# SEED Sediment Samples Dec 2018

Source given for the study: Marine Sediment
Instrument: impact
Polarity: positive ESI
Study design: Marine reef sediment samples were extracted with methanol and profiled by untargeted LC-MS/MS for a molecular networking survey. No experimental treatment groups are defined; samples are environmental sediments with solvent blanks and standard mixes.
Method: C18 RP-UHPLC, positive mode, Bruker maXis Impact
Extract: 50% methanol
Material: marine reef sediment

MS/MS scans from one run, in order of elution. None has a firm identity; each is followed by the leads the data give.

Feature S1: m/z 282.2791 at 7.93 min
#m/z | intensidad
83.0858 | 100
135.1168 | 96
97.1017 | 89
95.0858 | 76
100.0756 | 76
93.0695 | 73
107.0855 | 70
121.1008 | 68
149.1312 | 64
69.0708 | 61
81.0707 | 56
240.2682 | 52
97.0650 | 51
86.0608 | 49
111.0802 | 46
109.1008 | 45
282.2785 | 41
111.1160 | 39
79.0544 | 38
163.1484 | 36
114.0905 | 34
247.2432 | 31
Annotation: Precursor loses C2H2O to 240.2682. Tentatively the lipid FA 18:1 amide (C18H35NO, [M+H]+). (p = 0.51)

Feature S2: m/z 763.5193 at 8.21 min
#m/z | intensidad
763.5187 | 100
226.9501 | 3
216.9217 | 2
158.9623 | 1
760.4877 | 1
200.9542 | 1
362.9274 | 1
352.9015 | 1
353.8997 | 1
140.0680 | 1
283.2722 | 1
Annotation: Tentative composition C38H76NaO13+. This scan alone may not settle the call.

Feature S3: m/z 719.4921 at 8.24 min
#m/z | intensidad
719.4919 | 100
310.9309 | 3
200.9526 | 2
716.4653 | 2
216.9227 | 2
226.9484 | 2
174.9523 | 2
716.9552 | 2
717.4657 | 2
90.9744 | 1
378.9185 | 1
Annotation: Tentative composition C36H72NaO12+. Another ion of the same compound would help confirm this.

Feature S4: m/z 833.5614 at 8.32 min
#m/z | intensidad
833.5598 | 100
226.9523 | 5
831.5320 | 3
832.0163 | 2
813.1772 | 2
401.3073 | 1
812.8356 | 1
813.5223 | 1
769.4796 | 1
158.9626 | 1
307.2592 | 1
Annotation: Tentative composition C42H82NaO14+. Another ion of the same compound would help confirm this.

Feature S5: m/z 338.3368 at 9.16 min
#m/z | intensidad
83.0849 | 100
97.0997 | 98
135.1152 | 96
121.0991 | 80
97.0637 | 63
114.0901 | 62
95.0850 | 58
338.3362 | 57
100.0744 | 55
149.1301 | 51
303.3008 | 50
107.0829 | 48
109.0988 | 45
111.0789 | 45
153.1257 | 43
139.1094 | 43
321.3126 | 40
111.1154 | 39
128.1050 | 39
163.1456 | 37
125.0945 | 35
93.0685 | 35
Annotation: Fragments with one fitting formula: 95.0850 C7H11+, 83.0849 C6H11+.

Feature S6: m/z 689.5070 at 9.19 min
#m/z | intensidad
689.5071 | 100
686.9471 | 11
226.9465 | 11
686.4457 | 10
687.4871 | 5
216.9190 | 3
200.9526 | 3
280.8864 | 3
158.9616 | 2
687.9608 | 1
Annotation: Likely inorganic or metal-containing ion. (p = 0.80)

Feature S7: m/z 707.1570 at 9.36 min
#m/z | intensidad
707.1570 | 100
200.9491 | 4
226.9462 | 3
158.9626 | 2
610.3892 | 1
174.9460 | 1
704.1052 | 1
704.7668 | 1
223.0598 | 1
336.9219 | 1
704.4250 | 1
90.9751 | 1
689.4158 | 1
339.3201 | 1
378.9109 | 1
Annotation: Candidate ion formulas, none certain: C22H40KN2O19S+, score 0.32.

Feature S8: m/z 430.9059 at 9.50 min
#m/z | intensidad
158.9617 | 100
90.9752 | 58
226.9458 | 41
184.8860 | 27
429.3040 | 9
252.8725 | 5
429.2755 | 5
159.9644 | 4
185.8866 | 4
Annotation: Likely inorganic or metal-containing ion. (p = 0.80)

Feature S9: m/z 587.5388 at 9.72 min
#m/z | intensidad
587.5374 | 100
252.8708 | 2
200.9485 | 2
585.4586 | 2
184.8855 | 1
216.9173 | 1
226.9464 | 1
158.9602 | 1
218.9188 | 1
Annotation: Likely inorganic or metal-containing ion. (p = 0.80)

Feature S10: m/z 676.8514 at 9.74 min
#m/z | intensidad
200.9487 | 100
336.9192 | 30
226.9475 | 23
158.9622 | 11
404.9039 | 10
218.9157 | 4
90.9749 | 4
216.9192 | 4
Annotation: Likely inorganic or metal-containing ion. (p = 0.80)

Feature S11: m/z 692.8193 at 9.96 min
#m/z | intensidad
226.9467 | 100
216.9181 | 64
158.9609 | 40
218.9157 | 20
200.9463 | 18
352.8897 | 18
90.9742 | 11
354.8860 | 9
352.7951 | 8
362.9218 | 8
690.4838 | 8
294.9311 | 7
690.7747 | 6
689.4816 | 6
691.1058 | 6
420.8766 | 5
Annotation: Likely inorganic or metal-containing ion. (p = 0.80)

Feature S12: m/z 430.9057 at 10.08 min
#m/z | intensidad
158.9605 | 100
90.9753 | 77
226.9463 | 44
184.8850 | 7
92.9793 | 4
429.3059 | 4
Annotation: Likely inorganic or metal-containing ion. (p = 0.80)

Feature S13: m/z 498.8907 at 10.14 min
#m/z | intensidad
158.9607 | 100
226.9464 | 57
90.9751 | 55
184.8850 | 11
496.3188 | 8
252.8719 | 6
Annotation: Likely inorganic or metal-containing ion. (p = 0.80)

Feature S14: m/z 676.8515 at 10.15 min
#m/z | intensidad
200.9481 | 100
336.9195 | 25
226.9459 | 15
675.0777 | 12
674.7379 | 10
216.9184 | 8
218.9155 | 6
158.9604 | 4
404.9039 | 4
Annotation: Likely inorganic or metal-containing ion. (p = 0.80)

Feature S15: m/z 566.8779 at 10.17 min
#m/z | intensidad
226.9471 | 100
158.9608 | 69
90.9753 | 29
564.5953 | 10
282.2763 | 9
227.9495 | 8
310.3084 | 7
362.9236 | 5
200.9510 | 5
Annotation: Likely inorganic or metal-containing ion. (p = 0.80)

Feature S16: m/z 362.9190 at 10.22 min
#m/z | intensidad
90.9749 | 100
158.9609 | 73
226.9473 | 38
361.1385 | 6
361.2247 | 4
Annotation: Likely inorganic or metal-containing ion. (p = 0.80)

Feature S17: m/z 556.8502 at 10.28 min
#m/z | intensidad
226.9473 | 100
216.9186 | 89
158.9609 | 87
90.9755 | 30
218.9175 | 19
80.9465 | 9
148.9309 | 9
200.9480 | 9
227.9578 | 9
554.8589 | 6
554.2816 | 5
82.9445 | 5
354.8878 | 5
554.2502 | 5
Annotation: Likely inorganic or metal-containing ion. (p = 0.80)

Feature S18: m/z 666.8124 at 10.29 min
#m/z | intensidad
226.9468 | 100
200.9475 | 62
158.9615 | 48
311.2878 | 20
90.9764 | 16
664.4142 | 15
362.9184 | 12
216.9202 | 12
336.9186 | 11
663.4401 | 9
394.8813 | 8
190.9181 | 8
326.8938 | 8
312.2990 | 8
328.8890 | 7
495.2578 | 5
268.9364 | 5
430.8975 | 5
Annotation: Likely inorganic or metal-containing ion. (p = 0.80)

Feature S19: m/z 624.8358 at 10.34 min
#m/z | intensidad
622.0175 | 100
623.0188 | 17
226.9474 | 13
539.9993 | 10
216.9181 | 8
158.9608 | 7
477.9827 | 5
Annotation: Likely inorganic or metal-containing ion. (p = 0.80)

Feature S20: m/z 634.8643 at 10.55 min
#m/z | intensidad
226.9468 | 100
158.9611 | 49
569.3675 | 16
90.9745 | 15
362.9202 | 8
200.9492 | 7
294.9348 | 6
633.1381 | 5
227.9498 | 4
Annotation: Likely inorganic or metal-containing ion. (p = 0.80)

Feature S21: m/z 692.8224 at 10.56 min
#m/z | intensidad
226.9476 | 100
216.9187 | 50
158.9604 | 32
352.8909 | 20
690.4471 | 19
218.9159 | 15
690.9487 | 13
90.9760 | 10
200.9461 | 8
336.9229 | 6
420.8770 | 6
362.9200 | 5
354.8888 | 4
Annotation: Likely inorganic or metal-containing ion. (p = 0.80)

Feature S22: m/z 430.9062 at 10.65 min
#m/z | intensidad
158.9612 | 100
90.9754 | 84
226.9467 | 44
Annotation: Likely inorganic or metal-containing ion. (p = 0.80)
